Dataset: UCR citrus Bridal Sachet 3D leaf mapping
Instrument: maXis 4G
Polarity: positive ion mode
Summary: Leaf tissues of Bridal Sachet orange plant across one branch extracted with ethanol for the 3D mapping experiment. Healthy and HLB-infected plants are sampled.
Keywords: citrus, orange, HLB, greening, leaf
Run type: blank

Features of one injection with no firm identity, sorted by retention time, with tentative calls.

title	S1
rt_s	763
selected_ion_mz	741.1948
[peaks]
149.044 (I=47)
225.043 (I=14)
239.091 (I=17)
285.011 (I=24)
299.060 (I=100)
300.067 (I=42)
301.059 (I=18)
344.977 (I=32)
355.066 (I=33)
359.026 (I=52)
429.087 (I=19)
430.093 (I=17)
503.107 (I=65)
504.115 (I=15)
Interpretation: Likely siloxane background ion.

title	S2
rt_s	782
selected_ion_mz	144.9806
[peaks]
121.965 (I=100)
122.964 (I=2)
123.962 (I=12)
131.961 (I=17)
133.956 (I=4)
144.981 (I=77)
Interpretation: Likely inorganic or metal-containing ion.

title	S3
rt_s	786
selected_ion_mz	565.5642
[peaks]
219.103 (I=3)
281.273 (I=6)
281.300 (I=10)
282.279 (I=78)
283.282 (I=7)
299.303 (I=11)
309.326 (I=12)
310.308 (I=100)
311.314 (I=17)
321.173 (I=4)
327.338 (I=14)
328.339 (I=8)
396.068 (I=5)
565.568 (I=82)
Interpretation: Likely N-[2-(hexadecanoylamino)ethyl]octadecanamide, CCCCCCCCCCCCCCCCCC(=O)NCCNC(=O)CCCCCCCCCCCCCCC or a close isomer (C36H72N2O2, [M+H]+).
Candidates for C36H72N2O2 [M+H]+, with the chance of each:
72% N-[2-(hexadecanoylamino)ethyl]octadecanamide, CCCCCCCCCCCCCCCCCC(=O)NCCNC(=O)CCCCCCCCCCCCCCC
28% something else
Annotated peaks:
282.279 C18H36NO+
299.303 C18H39N2O+
309.326 C20H41N2+
310.308 C20H40NO+
327.338 C20H43N2O+
565.568 C36H73N2O2+ precursor

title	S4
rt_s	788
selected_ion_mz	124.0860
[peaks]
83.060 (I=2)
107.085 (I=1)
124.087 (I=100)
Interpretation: Ion formula C6H10N3+; adduct and structure open. A better scan would help confirm this.
Annotated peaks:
83.060 C4H7N2+ (C2H3N lost)
124.087 C6H10N3+ precursor

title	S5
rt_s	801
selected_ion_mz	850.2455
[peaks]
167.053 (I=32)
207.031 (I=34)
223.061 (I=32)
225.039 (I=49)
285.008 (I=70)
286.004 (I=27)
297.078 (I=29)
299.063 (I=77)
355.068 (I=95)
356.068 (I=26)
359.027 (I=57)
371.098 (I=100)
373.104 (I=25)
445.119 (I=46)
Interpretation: Likely siloxane background ion. A better scan would help confirm this.

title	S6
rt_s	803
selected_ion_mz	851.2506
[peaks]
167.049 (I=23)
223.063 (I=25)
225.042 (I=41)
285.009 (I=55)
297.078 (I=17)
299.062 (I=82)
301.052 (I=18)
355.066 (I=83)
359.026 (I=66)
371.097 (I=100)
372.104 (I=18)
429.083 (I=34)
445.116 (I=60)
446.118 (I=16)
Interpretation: Likely siloxane background ion.

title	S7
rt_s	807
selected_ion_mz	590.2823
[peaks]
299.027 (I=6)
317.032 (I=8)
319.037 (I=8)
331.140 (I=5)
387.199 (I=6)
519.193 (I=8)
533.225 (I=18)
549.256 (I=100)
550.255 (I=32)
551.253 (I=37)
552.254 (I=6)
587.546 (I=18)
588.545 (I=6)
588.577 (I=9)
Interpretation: Formula candidates: C27H44NO13+ (76% of fragment height).

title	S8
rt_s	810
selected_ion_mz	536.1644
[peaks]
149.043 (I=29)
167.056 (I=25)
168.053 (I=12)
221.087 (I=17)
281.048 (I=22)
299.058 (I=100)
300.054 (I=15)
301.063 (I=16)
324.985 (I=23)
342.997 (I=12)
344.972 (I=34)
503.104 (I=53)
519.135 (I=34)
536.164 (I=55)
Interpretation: Likely siloxane background ion. A better scan would help confirm this.

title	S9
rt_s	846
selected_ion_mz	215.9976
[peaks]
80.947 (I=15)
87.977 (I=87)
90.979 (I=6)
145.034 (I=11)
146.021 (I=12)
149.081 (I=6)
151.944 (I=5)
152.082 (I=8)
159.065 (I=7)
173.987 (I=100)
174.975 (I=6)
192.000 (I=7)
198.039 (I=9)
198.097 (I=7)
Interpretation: Likely inorganic or metal-containing ion. A better scan would help confirm this.

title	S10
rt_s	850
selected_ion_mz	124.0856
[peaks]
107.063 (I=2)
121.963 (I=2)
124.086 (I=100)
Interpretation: Ion formula C6H10N3+; adduct and structure open. A better scan would help confirm this.

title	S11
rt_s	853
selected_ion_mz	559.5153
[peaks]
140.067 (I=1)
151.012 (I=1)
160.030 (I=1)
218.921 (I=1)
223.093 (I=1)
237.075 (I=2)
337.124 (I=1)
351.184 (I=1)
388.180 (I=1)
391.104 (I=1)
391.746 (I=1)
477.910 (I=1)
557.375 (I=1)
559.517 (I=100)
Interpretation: Ion formula C34H68N2NaO2+; adduct and structure open. This ion alone may not settle the call.

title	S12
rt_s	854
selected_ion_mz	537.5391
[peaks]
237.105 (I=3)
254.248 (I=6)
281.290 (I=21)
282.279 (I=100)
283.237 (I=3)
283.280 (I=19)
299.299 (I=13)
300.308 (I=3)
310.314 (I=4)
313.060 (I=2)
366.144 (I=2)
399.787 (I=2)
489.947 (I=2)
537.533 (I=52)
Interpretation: Tentatively N-[2-(hexadecanoylamino)ethyl]hexadecanamide, CCCCCCCCCCCCCCCC(=O)NCCNC(=O)CCCCCCCCCCCCCCC or a related isomer (C34H68N2O2, [M+H]+). A better scan would help confirm this.
Candidates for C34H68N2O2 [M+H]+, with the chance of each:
59% N-[2-(hexadecanoylamino)ethyl]hexadecanamide, CCCCCCCCCCCCCCCC(=O)NCCNC(=O)CCCCCCCCCCCCCCC
41% something else
Annotated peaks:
254.248 C16H32NO+
282.279 C18H36NO+
537.533 C34H69N2O2+ precursor

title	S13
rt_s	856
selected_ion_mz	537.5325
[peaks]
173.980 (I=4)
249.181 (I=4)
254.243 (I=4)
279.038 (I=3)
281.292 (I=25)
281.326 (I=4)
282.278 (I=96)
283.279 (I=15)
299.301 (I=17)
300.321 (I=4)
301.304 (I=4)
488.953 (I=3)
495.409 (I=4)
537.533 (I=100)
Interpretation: Tentatively N-[2-(hexadecanoylamino)ethyl]hexadecanamide, CCCCCCCCCCCCCCCC(=O)NCCNC(=O)CCCCCCCCCCCCCCC or a related isomer (C34H68N2O2, [M+H]+). A better scan would help confirm this.
Candidates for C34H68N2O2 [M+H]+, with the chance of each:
59% N-[2-(hexadecanoylamino)ethyl]hexadecanamide, CCCCCCCCCCCCCCCC(=O)NCCNC(=O)CCCCCCCCCCCCCCC
41% something else
Annotated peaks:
281.292 C18H37N2+
282.278 C18H36NO+
537.533 C34H69N2O2+ precursor

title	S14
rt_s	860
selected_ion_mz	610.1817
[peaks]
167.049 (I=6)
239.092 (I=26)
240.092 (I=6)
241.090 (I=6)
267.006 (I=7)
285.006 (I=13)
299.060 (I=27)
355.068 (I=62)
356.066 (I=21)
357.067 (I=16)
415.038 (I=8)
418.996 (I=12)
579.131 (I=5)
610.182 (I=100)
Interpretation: Likely siloxane background ion.

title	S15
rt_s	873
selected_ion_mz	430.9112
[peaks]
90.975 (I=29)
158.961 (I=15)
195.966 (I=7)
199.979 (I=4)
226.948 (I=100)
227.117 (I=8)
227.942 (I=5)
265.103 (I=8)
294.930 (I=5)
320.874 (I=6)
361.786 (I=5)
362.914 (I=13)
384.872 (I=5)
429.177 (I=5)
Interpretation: Likely inorganic or metal-containing ion.

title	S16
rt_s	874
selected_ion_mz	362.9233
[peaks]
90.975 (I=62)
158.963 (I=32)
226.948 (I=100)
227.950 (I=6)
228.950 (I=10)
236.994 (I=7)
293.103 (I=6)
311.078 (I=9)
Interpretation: Likely inorganic or metal-containing ion.

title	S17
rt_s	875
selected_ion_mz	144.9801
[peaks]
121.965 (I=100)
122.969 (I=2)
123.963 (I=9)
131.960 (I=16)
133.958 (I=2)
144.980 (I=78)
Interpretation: Likely inorganic or metal-containing ion. A better scan would help confirm this.

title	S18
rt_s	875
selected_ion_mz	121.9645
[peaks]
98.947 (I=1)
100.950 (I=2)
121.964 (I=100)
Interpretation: Likely inorganic or metal-containing ion. A better scan would help confirm this.

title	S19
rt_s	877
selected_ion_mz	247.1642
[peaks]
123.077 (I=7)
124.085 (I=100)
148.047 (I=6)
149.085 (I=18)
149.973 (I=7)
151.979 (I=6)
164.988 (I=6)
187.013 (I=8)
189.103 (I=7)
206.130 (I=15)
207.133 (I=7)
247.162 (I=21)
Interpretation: Ion formula C12H19N6+; adduct and structure open. A better scan would help confirm this.
Annotated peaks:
124.085 C6H10N3+

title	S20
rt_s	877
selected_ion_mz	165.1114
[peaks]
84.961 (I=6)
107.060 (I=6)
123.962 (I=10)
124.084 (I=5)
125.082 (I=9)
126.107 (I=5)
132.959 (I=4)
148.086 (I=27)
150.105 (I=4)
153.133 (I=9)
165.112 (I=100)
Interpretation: Tentative composition C6H14N4Na+. A better scan would help confirm this.

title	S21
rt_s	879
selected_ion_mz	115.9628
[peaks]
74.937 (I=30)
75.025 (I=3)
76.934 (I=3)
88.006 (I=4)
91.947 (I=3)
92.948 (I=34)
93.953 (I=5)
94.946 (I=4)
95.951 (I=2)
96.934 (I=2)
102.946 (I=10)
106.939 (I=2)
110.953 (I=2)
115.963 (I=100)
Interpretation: Likely inorganic or metal-containing ion.

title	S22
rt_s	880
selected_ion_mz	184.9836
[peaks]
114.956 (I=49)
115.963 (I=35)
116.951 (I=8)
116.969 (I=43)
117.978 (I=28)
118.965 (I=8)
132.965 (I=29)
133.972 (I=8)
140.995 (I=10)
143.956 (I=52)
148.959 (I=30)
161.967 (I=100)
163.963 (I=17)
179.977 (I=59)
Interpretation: Likely inorganic or metal-containing ion.

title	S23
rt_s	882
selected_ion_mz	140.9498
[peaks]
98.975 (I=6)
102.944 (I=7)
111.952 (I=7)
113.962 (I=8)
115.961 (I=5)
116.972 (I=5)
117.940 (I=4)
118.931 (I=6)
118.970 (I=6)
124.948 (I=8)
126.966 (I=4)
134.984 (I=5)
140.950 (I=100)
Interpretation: Likely inorganic or metal-containing ion. A better scan would help confirm this.

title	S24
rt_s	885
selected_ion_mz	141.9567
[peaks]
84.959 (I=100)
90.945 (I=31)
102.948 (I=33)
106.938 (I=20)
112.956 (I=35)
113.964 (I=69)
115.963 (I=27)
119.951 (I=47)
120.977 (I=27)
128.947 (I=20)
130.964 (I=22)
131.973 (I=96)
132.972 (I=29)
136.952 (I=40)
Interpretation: Likely inorganic or metal-containing ion. A better scan would help confirm this.

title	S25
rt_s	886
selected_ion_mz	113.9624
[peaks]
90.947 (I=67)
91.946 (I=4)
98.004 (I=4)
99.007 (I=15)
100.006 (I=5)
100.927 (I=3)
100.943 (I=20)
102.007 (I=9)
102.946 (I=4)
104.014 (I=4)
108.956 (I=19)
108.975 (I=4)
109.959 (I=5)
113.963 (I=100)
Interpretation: Probably not a sample metabolite as such: iron adduct ion, FeC2H4NO+. A better scan would help confirm this.

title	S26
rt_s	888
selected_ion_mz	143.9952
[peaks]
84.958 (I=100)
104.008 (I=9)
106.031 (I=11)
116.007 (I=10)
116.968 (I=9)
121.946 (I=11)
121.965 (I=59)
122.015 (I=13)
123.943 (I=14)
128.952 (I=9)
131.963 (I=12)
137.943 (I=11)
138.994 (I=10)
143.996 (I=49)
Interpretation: Likely inorganic or metal-containing ion. A better scan would help confirm this.

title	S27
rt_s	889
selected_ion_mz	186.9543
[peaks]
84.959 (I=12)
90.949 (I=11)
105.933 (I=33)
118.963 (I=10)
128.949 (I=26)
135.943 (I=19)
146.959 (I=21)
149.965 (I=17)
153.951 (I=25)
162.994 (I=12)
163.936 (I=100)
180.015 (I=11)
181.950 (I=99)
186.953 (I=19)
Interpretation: Likely inorganic or metal-containing ion.

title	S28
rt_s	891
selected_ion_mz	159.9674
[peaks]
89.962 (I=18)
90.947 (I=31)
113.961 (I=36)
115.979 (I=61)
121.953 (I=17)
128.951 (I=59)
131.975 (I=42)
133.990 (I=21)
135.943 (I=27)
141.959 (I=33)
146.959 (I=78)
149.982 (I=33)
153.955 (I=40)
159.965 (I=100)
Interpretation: Likely inorganic or metal-containing ion. A better scan would help confirm this.

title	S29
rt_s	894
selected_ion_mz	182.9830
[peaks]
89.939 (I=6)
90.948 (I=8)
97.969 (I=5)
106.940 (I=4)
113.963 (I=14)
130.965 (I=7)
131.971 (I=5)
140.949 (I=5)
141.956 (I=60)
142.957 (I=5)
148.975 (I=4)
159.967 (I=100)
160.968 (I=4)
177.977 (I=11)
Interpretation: Likely inorganic or metal-containing ion.
